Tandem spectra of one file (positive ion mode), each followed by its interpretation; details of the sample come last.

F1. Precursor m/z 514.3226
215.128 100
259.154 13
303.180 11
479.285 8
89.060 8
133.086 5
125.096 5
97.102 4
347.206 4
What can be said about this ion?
Ion C23H48NO11+, likely [M+NH4]+ of C23H44O11; structure open. tR 6.6 min.
Possible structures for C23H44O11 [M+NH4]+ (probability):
  15% O=C(O)CCCCCCCC(=O)OCCOCCOCCOCCOCCOCCOCCO (in silico)
  7% O=C(CCCCCCCC(=O)OCCOCCOCCOCCO)OCCOCCOCCO (in silico)
  78% other
Peak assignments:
  89.060 = C4H9O2+
  97.102 = C7H13+
  125.096 = C8H13O+
  133.086 = C6H13O3+
  215.128 = C11H19O4+
  259.154 = C13H23O5+
  479.285 = C23H43O10+

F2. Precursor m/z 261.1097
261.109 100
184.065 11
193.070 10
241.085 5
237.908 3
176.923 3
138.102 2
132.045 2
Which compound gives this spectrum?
Composition C13H18NaO4+; not identified further. This ion alone may not settle the call. tR 7.4 min.

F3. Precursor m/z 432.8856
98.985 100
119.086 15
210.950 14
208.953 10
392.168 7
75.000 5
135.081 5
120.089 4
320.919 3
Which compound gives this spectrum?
Reads as inorganic or metal-containing ion. tR 10.1 min.

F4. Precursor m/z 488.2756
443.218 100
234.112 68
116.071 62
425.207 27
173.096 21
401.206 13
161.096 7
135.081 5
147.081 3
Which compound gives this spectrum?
Ion C26H38N3O6+, likely [M+H]+ of C26H37N3O6; structure open. Likely class: Benzene and substituted derivatives. tR 7.4 min.
Possible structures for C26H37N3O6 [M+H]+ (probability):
  16% CC(=O)NCC(O)COc1ccc(C(C)(C)c2ccc(OCC(O)CNC(=O)N(C)C)cc2)cc1 (in silico)
  84% other
Peak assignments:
  116.071 = C5H10NO2+
  135.081 = C9H11O+
  161.096 = C11H13O+
  173.096 = C12H13O+
  234.112 = C13H16NO3+

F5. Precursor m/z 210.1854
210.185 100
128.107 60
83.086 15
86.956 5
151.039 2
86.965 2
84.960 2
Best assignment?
Ion C13H24NO+, likely [M+H]+ of C13H23NO; structure open. tR 9.8 min.
Peak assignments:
  83.086 = C6H11+
  128.107 = C7H14NO+
  210.185 = C13H24NO+ precursor

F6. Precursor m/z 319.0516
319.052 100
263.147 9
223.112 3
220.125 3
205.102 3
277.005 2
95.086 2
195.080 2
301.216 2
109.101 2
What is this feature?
Losses from the precursor: C3H6 to 277.005. By mass alone: 109.101 C8H13+, 95.086 C7H11+. tR 10.4 min.

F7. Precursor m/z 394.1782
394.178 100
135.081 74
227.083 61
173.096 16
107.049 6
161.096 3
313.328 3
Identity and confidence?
Likely Bisphenol A (3-chloro-2-hydroxypropyl) glycidyl ether, CC(C)(c1ccc(OCC(O)CCl)cc1)c1ccc(OCC2CO2)cc1 (C21H25ClO4, [M+NH4]+). Likely class: Benzene and substituted derivatives. tR 7.1 min.
Possible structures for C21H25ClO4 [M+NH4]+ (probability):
  79% Bisphenol A (3-chloro-2-hydroxypropyl) glycidyl ether, CC(C)(c1ccc(OCC(O)CCl)cc1)c1ccc(OCC2CO2)cc1
  3% CC(C)(c1ccc(OCC(Cl)CO)cc1)c1ccc(OCC2CO2)cc1
  18% other
Peak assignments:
  107.049 = C7H7O+
  135.081 = C9H11O+
  173.096 = C12H13O+
  227.083 = C12H16ClO2+ (piece *C(C)(C)c1ccc(OCC(O)CCl)cc1)
  394.178 = C21H29ClNO4+ precursor

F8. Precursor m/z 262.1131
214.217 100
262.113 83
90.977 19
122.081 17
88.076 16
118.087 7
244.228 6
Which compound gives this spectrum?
By mass alone: 122.081 C4H12NO3+, 88.076 C4H10NO+. tR 7.6 min.

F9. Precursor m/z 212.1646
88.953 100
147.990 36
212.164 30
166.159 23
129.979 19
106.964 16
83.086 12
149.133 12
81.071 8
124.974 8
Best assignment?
Composition C12H22NO2+; not identified further. This ion alone may not settle the call. Much of the strong signal is not assigned to this ion. tR 8.3 min.

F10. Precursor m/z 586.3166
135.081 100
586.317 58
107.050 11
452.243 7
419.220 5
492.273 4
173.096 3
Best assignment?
[M+NH4]+ of C36H40O6; best candidate, uncertain: CC(C)(c1ccc(O)cc1)c1ccc(OCC(O)COc2ccc(C(C)(C)c3ccc(OCC4CO4)cc3)cc2)cc1. Likely class: Benzene and substituted derivatives. tR 9.3 min.
Possible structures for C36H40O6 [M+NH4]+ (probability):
  54% CC(C)(c1ccc(O)cc1)c1ccc(OCC(O)COc2ccc(C(C)(C)c3ccc(OCC4CO4)cc3)cc2)cc1
  12% CC1(C)c2ccc(cc2)OCC(O)COc2ccc(cc2)C(C)(C)c2ccc(cc2)OCC(O)COc2ccc1cc2
  34% other
Peak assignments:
  107.050 = C7H7O+
  135.081 = C9H11O+
  452.243 = C27H34NO5+
  586.317 = C36H44NO6+ precursor

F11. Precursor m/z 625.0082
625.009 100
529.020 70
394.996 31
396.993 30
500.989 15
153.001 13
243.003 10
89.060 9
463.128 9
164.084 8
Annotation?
By mass alone: 89.060 C4H9O2+. tR 9.8 min.

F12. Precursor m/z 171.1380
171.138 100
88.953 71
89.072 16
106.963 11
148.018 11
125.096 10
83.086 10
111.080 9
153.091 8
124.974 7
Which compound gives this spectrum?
Ion C10H19O2+, likely [M+H]+ of C10H18O2; structure open. tR 8.7 min.

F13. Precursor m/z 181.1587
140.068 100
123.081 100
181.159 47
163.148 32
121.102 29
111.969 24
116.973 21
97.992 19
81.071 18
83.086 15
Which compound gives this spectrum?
Composition C12H21O+; not identified further. tR 7.4 min.
Peak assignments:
  81.071 = C6H9+
  83.086 = C6H11+
  121.102 = C9H13+
  123.081 = C8H11O+
  163.148 = C12H19+
  181.159 = C12H21O+ precursor

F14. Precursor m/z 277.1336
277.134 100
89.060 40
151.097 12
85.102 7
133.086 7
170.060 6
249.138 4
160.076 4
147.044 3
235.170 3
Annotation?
Losses from the precursor: CO to 249.138. By mass alone: 89.060 C4H9O2+, 85.102 C6H13+. Possible markers: 89.060 (polyethylene glycol unit). tR 10.0 min.

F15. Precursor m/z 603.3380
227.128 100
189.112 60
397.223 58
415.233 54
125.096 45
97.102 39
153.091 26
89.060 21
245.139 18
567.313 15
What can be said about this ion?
Ion formula probably C30H51O12+. tR 9.6 min.
Peak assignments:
  89.060 = C4H9O2+
  97.102 = C7H13+
  125.096 = C8H13O+
  153.091 = C9H13O2+
  189.112 = C9H17O4+
  227.128 = C12H19O4+
  245.139 = C12H21O5+
  397.223 = C21H33O7+
  415.233 = C21H35O8+

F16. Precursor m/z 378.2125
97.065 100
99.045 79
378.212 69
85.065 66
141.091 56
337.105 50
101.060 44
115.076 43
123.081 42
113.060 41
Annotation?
Ion formula probably C17H32NO8+. tR 9.9 min.
Possible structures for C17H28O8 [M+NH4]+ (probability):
  23% C(OCC(COCC1CO1)(COCC1CO1)COCC1CO1)C1CO1
  77% other
Peak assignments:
  85.065 = C5H9O+
  97.065 = C6H9O+
  99.045 = C5H7O2+
  101.060 = C5H9O2+
  113.060 = C6H9O2+
  115.076 = C6H11O2+
  123.081 = C8H11O+
  141.091 = C8H13O2+
  378.212 = C17H32NO8+ precursor

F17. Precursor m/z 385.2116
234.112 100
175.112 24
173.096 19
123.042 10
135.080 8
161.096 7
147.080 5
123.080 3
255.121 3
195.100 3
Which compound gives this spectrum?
Ion formula probably C22H29N2O4+. tR 9.5 min.
Peak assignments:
  135.080 = C9H11O+
  147.080 = C10H11O+
  161.096 = C11H13O+
  173.096 = C12H13O+
  175.112 = C12H15O+
  234.112 = C13H16NO3+

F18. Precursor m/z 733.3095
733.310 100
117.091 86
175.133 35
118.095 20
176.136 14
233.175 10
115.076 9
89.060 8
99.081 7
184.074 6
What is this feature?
Ion C41H46N2NaO9+, likely [M+Na]+ of C41H46N2O9; structure open. Likely class: Benzene and substituted derivatives. This ion alone may not settle the call. tR 9.8 min.
Peak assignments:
  99.081 = C6H11O+
  115.076 = C6H11O2+
  117.091 = C6H13O2+
  175.133 = C9H19O3+
  184.074 = C10H11NNaO+
  233.175 = C12H25O4+
  733.310 = C41H46N2NaO9+ precursor

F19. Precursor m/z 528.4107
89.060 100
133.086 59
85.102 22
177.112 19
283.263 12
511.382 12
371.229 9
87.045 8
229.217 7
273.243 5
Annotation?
Tentatively CCCCCCCCCCOCCOCCOCCOCCOCCOCCOCCOCCO or a related isomer (C26H54O9, [M+NH4]+). Likely class: Organooxygen compounds. tR 10.3 min.
Possible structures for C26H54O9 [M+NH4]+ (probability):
  68% CCCCCCCCCCOCCOCCOCCOCCOCCOCCOCCOCCO
  32% other
Peak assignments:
  85.102 = C6H13+
  87.045 = C4H7O2+
  89.060 = C4H9O2+
  133.086 = C6H13O3+
  177.112 = C8H17O4+
  229.217 = C14H29O2+
  273.243 = C16H33O3+
  371.229 = C16H35O9+

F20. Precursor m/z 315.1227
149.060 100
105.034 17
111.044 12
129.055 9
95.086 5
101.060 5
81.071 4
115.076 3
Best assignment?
Likely Diethylene glycol dibenzoate, O=C(OCCOCCOC(=O)c1ccccc1)c1ccccc1 (C18H18O5, [M+H]+). tR 9.9 min.
Possible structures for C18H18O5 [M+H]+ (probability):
  81% Diethylene glycol dibenzoate, O=C(OCCOCCOC(=O)c1ccccc1)c1ccccc1
  19% other
Peak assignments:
  81.071 = C6H9+
  95.086 = C7H11+
  101.060 = C5H9O2+
  105.034 = C7H5O+ benzoyl
  111.044 = C6H7O2+
  129.055 = C6H9O3+
  149.060 = C9H9O2+ (piece *CCOC(=O)c1ccccc1)

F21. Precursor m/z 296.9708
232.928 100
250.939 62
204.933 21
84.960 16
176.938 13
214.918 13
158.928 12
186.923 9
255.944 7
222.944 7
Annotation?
Reads as inorganic or metal-containing ion. tR 6.2 min.

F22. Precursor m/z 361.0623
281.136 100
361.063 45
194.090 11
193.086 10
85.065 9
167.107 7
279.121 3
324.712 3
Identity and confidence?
By mass alone: 85.065 C5H9O+. tR 6.2 min.

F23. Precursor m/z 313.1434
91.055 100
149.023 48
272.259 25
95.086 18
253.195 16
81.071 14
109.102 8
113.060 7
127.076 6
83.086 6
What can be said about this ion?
Tentatively Benzyl butyl phthalate, CCCCOC(=O)c1ccccc1C(=O)OCc1ccccc1 or a related isomer (C19H20O4, [M+H]+). The call may need more than this one scan. tR 10.6 min.
Possible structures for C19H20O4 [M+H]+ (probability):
  52% Benzyl butyl phthalate, CCCCOC(=O)c1ccccc1C(=O)OCc1ccccc1
  48% other
Peak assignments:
  81.071 = C6H9+
  83.086 = C6H11+
  91.055 = C7H7+
  95.086 = C7H11+
  109.102 = C8H13+
  113.060 = C6H9O2+
  127.076 = C7H11O2+
  149.023 = C8H5O3+

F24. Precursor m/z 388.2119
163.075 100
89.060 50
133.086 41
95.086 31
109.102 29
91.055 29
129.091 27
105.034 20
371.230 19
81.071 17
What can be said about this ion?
Ion formula probably C22H30NO5+. tR 10.5 min.
Peak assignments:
  81.071 = C6H9+
  91.055 = C7H7+
  95.086 = C7H11+
  105.034 = C7H5O+
  109.102 = C8H13+
  129.091 = C7H13O2+
  163.075 = C10H11O2+

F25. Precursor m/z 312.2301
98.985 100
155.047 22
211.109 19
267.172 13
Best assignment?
Ion C14H35NO4P+, likely [M+NH4]+ of C14H31O4P; structure open. Likely class: Organic phosphoric acids and derivatives. tR 10.2 min.
Possible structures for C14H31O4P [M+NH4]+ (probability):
  11% dibutyl hexyl phosphate, CCCCCCOP(=O)(OCCCC)OCCCC
  4% butyl ethyl octyl phosphate, CCCCCCCCOP(=O)(OCC)OCCCC
  85% other
Peak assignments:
  98.985 = H4O4P+
  155.047 = C4H12O4P+
  211.109 = C8H20O4P+
  267.172 = C12H28O4P+

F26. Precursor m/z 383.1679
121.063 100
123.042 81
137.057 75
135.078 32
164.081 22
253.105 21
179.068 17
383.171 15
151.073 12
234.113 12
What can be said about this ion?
Ion C17H28NaO8+, likely [M+Na]+ of C17H28O8; structure open. tR 9.8 min.
Peak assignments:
  121.063 = C6H10NaO+
  123.042 = C5H8NaO2+
  135.078 = C7H12NaO+
  137.057 = C6H10NaO2+
  151.073 = C7H12NaO2+
  179.068 = C8H12NaO3+
  253.105 = C11H18NaO5+
  383.171 = C17H28NaO8+ precursor

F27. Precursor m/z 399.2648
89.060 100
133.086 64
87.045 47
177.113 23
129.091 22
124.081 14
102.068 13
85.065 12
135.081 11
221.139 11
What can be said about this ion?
By mass alone: 135.081 C9H11O+, 133.086 C6H13O3+, 129.091 C7H13O2+, 89.060 C4H9O2+, 87.045 C4H7O2+, 85.065 C5H9O+. Possible markers: 133.086 (polyethylene glycol unit), 89.060 (polyethylene glycol unit). tR 6.3 min.

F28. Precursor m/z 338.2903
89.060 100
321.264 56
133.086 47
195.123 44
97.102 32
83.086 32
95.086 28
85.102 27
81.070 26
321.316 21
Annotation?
Ion formula probably C17H40NO5+. The call may need more than this one scan. tR 10.0 min.
Peak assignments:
  81.070 = C6H9+
  83.086 = C6H11+
  85.102 = C6H13+
  95.086 = C7H11+
  97.102 = C7H13+
  195.123 = C8H19O5+
  321.264 = C17H37O5+

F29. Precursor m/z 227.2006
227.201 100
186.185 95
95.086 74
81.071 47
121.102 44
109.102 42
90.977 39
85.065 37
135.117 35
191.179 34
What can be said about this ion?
Ion C14H27O2+, likely [M+H]+ of C14H26O2; structure open. tR 10.1 min.
Peak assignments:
  81.071 = C6H9+
  85.065 = C5H9O+
  95.086 = C7H11+
  109.102 = C8H13+
  121.102 = C9H13+
  191.179 = C14H23+
  227.201 = C14H27O2+ precursor

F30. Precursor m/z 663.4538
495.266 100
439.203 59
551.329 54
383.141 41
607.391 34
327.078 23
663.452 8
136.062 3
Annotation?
Composition C42H64O4P+; not identified further. tR 10.7 min.

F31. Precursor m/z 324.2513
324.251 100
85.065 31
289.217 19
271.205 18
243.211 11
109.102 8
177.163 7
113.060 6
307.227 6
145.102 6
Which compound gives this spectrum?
Losses from the precursor: NH3 to 307.227. By mass alone: 113.060 C6H9O2+, 109.102 C8H13+, 85.065 C5H9O+. tR 10.2 min.

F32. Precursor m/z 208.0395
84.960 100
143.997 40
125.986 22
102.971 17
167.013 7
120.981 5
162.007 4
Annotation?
Probably not a sample metabolite as such: calcium adduct ion, CaC7H10N3O2+. tR 9.9 min.

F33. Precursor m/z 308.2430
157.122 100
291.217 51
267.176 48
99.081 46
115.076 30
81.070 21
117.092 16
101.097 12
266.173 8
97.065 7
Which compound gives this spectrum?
Ion C15H34NO5+, likely [M+NH4]+ of C15H30O5; structure open. tR 7.4 min.
Peak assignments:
  81.070 = C6H9+
  97.065 = C6H9O+
  99.081 = C6H11O+
  101.097 = C6H13O+
  115.076 = C6H11O2+
  117.092 = C6H13O2+
  157.122 = C9H17O2+
  291.217 = C15H31O5+

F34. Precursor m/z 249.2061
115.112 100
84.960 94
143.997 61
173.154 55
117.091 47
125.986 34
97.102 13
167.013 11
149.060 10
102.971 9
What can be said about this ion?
Ion C13H29O4+, likely [M+H]+ of C13H28O4; structure open. A better scan would help confirm this. tR 8.1 min.
Peak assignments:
  97.102 = C7H13+
  115.112 = C7H15O+
  117.091 = C6H13O2+
  173.154 = C10H21O2+

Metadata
Acquired on: Q Exactive
Run type: blank
Data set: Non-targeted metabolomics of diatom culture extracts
